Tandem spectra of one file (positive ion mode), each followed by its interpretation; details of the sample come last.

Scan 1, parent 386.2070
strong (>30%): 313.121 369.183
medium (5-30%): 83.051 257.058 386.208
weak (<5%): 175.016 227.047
Tentative composition C19H33NO5P+. Confidence 0.57. Observed at 48 s.
Peak formulas, by exact mass: 175.016 C6H8O4P+; 257.058 C11H14O5P+; 313.121 C15H22O5P+; 369.183 C19H30O5P+; 386.208 C19H33NO5P+ (precursor)

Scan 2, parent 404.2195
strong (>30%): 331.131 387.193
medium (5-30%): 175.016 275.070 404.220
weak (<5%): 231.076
Likely metal adduct ion. Confidence 0.57. Observed at 49 s.

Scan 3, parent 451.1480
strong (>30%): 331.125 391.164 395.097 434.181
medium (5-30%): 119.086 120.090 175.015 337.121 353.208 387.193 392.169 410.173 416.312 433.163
Low-mass fragments fit 119.086 C9H11+. Formula: undetermined. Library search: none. Observed at 51 s.

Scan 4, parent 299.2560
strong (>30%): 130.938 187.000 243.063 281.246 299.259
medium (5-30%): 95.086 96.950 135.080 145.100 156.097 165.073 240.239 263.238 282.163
Formula: undetermined. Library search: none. Observed at 54 s.

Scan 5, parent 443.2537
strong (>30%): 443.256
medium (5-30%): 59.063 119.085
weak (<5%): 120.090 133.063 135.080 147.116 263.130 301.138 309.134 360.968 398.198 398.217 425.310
Low-mass fragments fit 147.116 C11H15+, 119.085 C9H11+. Formula: undetermined. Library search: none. Observed at 55 s.

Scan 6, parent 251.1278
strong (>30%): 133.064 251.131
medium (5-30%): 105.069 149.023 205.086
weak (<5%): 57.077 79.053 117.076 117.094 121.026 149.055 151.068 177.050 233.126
Tentative composition C14H19O4+. This scan alone may not settle the call. Confidence 0.77. Observed at 55 s.
Peak formulas, by exact mass: 133.064 C9H9O+; 149.023 C8H5O3+; 205.086 C12H13O3+

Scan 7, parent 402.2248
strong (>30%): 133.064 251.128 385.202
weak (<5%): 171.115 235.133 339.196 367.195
Tentative composition C23H32NO5+. Confidence 0.67. Observed at 57 s.
Peak formulas, by exact mass: 133.064 C9H9O+; 235.133 C14H19O3+; 251.128 C14H19O4+; 385.202 C23H29O5+

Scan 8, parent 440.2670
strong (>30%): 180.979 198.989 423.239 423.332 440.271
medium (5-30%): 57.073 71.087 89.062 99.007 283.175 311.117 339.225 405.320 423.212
Precursor loses NH3 to 423.239. Low-mass fragments fit 99.007 C4H3O3+. Formula: undetermined. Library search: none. Observed at 58 s.

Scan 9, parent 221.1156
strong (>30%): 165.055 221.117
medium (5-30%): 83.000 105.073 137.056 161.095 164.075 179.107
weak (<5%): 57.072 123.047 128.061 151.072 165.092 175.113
Precursor loses C2H4O2 to 161.095. Low-mass fragments fit 165.092 C10H13O2+. Formula: undetermined. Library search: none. Observed at 58 s.

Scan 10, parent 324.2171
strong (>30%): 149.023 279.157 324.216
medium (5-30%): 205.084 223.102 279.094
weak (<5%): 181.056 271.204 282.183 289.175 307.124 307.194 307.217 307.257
Tentative composition C18H30NO4+. This scan alone may not settle the call. Observed at 59 s.

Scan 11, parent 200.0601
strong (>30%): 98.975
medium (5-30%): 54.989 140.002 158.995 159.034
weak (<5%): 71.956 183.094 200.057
Likely calcium adduct ion: CaC7H14NO3+. Confidence 0.58. Observed at 61 s.

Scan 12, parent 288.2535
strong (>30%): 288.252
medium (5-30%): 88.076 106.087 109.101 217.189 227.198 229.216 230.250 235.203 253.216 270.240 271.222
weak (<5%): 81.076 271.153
Tentative composition C16H34NO3+. This scan alone may not settle the call. Observed at 61 s.

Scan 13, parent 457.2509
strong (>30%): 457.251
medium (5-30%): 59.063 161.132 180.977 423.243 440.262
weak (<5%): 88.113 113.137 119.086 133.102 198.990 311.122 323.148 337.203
Low-mass fragments fit 161.132 C12H17+, 88.113 C5H14N+. Formula: undetermined. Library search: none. Observed at 62 s.

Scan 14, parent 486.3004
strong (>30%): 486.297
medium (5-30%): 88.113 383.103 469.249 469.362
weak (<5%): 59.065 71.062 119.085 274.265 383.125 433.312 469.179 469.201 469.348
Low-mass fragments fit 119.085 C9H11+, 88.113 C5H14N+. Formula: undetermined. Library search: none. Observed at 62 s.

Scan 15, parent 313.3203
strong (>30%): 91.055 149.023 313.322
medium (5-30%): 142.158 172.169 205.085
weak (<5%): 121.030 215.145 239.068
Ion C19H41N2O+, likely [M+H]+ of C19H40N2O; structure open. Observed at 64 s.

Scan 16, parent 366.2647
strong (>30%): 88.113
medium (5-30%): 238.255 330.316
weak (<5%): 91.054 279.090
Tentative composition C21H36NO4+. Confidence 0.63. Observed at 64 s.
Peak formulas, by exact mass: 88.113 C5H14N+

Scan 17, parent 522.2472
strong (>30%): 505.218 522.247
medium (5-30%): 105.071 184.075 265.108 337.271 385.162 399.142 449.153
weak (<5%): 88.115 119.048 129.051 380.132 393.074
Ranked ion formulas (unconfirmed): C28H35F3NO5+ (80% of fragment height); C25H36N3O9+ (77% of fragment height). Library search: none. Observed at 65 s.

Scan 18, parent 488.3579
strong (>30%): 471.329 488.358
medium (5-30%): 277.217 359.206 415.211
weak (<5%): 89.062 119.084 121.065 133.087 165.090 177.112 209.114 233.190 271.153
[M+NH4]+ of C26H46O7, probably CC(C)(C)CC(C)(C)c1ccc(OCCOCCOCCOCCOCCOCCO)cc1. Confidence 0.77. Observed at 67 s.
Peak formulas, by exact mass: 233.190 C16H25O+ from *CCOc1ccc(C(C)(C)CC(C)(C)C)cc1; 359.206 C18H31O7+ from *c1ccc(OCCOCCOCCOCCOCCOCCO)cc1; 471.329 C26H47O7+; 488.358 C26H50NO7+ (precursor)
Candidates for C26H46O7 [M+NH4]+, with the chance of each: 77% CC(C)(C)CC(C)(C)c1ccc(OCCOCCOCCOCCOCCOCCO)cc1; 23% other

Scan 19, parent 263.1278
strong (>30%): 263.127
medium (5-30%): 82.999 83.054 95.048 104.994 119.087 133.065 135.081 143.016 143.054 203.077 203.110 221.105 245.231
Tentative composition C15H19O4+. Observed at 69 s.

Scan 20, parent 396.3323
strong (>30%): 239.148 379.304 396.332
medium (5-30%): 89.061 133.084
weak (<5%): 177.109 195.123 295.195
Tentatively 2-[2-[2-[2-(2-decoxyethoxy)ethoxy]ethoxy]ethoxy]ethanol, CCCCCCCCCCOCCOCCOCCOCCOCCO or a related isomer (C20H42O6, [M+NH4]+). Class: Organooxygen compounds. Confidence 0.51. Observed at 69 s.
Peak formulas, by exact mass: 89.061 C4H9O2+; 239.148 C10H23O6+; 379.304 C20H43O6+; 396.332 C20H46NO6+ (precursor)
Candidates for C20H42O6 [M+NH4]+, with the chance of each: 35% 2-[2-[2-[2-(2-decoxyethoxy)ethoxy]ethoxy]ethoxy]ethanol, CCCCCCCCCCOCCOCCOCCOCCOCCO; 11% CC(C)CCCCCCCOCCOCCOCCOCCOCCO; 5% CCCCCCC(C)CCOCCOCCOCCOCCOCCO; 5% CCCCC(C)CCCCOCCOCCOCCOCCOCCO; 5% CCCCCCCC(C)COCCOCCOCCOCCOCCO; 39% other

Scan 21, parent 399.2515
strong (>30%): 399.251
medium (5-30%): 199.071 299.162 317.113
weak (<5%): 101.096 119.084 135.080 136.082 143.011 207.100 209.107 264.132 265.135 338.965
[M+H]+ of C18H39O7P; best candidate, uncertain: Tri(butoxyethyl)phosphate, CCCCOCCOP(=O)(OCCOCCCC)OCCOCCCC. Class: Organic phosphoric acids and derivatives. Confidence 0.58. Observed at 69 s.
Peak formulas, by exact mass: 101.096 C6H13O+; 135.080 C9H11O+; 143.011 C2H8O5P+; 299.162 C12H28O6P+; 399.251 C18H40O7P+ (precursor)
Candidates for C18H39O7P [M+H]+, with the chance of each: 69% Tri(butoxyethyl)phosphate, CCCCOCCOP(=O)(OCCOCCCC)OCCOCCCC; 6% tris[1-(2-methylpropoxy)ethyl] phosphate, CC(C)COC(C)OP(=O)(OC(C)OCC(C)C)OC(C)OCC(C)C; 4% tris(1-propoxypropyl) phosphate, CCCOC(CC)OP(=O)(OC(CC)OCCC)OC(CC)OCCC; 21% other

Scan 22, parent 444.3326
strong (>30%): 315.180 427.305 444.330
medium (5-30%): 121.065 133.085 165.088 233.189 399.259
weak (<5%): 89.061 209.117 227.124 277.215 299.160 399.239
[M+NH4]+ of C24H42O6, probably CC(C)(C)CC(C)(C)c1ccc(OCCOCCOCCOCCOCCO)cc1. Class: Benzene and substituted derivatives. This scan alone may not settle the call. Confidence 0.72. Observed at 70 s.
Peak formulas, by exact mass: 121.065 C8H9O+; 209.117 C12H17O3+; 233.189 C16H25O+ from *CCOc1ccc(C(C)(C)CC(C)(C)C)cc1; 315.180 C16H27O6+ from *c1ccc(OCCOCCOCCOCCOCCO)cc1; 427.305 C24H43O6+; 444.330 C24H46NO6+ (precursor)
Candidates for C24H42O6 [M+NH4]+, with the chance of each: 72% CC(C)(C)CC(C)(C)c1ccc(OCCOCCOCCOCCOCCO)cc1; 28% other

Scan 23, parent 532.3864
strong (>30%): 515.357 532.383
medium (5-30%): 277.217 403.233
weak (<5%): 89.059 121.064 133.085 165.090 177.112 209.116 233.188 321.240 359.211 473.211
[M+NH4]+ of C28H50O8, probably CC(C)(C)CC(C)(C)c1ccc(OCCOCCOCCOCCOCCOCCOCCO)cc1. Class: Benzene and substituted derivatives. Confidence 0.73. Observed at 70 s.
Peak formulas, by exact mass: 209.116 C12H17O3+; 277.217 C18H29O2+ from *CCOCCOc1ccc(C(C)(C)CC(C)(C)C)cc1; 403.233 C20H35O8+ from *c1ccc(OCCOCCOCCOCCOCCOCCOCCO)cc1; 515.357 C28H51O8+; 532.383 C28H54NO8+ (precursor)
Candidates for C28H50O8 [M+NH4]+, with the chance of each: 73% CC(C)(C)CC(C)(C)c1ccc(OCCOCCOCCOCCOCCOCCOCCO)cc1; 3% CCCCCC(C)(C)c1ccc(OCCOCCOCCOCCOCCOCCOCCO)cc1; 24% other

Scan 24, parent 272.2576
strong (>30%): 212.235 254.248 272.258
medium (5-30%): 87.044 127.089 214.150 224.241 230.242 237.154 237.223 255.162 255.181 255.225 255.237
Tentative composition C16H34NO2+. Confidence 0.75. Observed at 71 s.
Peak formulas, by exact mass: 87.044 C4H7O2+; 254.248 C16H32NO+; 272.258 C16H34NO2+ (precursor)

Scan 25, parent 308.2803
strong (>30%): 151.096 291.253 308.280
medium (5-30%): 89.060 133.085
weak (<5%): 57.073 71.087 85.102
Tentative composition C16H38NO4+. Confidence 0.69. Observed at 71 s.
Peak formulas, by exact mass: 85.102 C6H13+; 151.096 C6H15O4+; 291.253 C16H35O4+; 308.280 C16H38NO4+ (precursor)
Candidates for C16H34O4 [M+NH4]+, with the chance of each: 20% 2-[2-(2-decoxyethoxy)ethoxy]ethanol, CCCCCCCCCCOCCOCCOCCO; 4% 2-[2-[2-(3-methylnonoxy)ethoxy]ethoxy]ethanol, CCCCCCC(C)CCOCCOCCOCCO; 4% 2-[2-[2-(8-methylnonoxy)ethoxy]ethoxy]ethanol, CC(C)CCCCCCCOCCOCCOCCO; 3% 2-[2-[2-(2-methylnonoxy)ethoxy]ethoxy]ethanol, CCCCCCCC(C)COCCOCCOCCO; 69% other

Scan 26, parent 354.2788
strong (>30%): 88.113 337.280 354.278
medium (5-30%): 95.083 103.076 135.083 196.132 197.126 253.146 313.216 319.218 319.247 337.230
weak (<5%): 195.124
Low-mass fragments fit 103.076 C5H11O2+, 88.113 C5H14N+. Formula: undetermined. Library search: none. Observed at 71 s.

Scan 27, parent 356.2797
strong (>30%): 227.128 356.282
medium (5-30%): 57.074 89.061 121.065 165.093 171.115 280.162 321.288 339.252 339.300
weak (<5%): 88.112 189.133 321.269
Precursor loses NH3 to 339.252. Low-mass fragments fit 121.065 C8H9O+. Ranked ion formulas (unconfirmed): C20H38NO4+ (39% of fragment height). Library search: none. Observed at 75 s.

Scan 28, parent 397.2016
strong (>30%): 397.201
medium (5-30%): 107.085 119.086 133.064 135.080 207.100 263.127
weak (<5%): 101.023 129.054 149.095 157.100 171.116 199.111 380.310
Tentative composition C24H29O5+. Confidence 0.58. Observed at 75 s.
Peak formulas, by exact mass: 101.023 C4H5O3+; 107.085 C8H11+; 119.086 C9H11+; 129.054 C6H9O3+; 133.064 C9H9O+; 135.080 C9H11O+; 149.095 C10H13O+; 171.116 C13H15+; 199.111 C14H15O+; 207.100 C12H15O3+; 263.127 C15H19O4+; 397.201 C24H29O5+ (precursor)
Candidates for C24H30O6 [M+H-H2O]+, with the chance of each: 10% Dimethyldibenzylidene sorbitol, Cc1ccc(C2OC3COC(c4ccc(C)c(C)c4)OC3C(C(O)CO)O2)cc1C; 3% Cc1cc(C)cc(C2OC3COC(c4cc(C)cc(C)c4)OC3C(C(O)CO)O2)c1; 87% other

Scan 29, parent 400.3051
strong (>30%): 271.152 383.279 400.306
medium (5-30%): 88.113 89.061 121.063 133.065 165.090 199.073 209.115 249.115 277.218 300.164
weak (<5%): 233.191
[M+NH4]+ of C22H38O5; best candidate, uncertain: Triton X-45(n=4), CC(C)(C)CC(C)(C)c1ccc(OCCOCCOCCOCCO)cc1. This scan alone may not settle the call. Confidence 0.51. Observed at 75 s.
Peak formulas, by exact mass: 133.065 C9H9O+; 165.090 C10H13O2+; 271.152 C14H23O5+; 383.279 C22H39O5+; 400.306 C22H42NO5+ (precursor)
Candidates for C22H38O5 [M+NH4]+, with the chance of each: 51% Triton X-45(n=4), CC(C)(C)CC(C)(C)c1ccc(OCCOCCOCCOCCO)cc1; 3% CCCCCC(C)(C)c1ccc(OCCOCCOCCOCCO)cc1; 46% other

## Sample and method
Run type: pooled QC
Method: positive mode QTOF lipidomics
Study: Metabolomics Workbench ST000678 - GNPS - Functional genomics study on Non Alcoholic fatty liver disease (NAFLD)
